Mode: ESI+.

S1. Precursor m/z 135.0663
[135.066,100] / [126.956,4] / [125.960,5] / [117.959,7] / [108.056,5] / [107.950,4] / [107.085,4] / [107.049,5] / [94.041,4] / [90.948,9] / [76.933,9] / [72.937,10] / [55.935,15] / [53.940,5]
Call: Likely inorganic or metal-containing ion. Estimated probability 0.80. Elutes at 744 s.

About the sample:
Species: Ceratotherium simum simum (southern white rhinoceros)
Instrument: Q Exactive
Method: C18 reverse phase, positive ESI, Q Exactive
Sex: female
Latitude and longitude as deposited: 32.88 N, 117.23 W
Health: healthy
Material: feces
Extract: methanol-water (1:1)
Setting: zoo
Study: SD Zoo - Rhino fecal samples 2019
Tags: Rhino, fecal
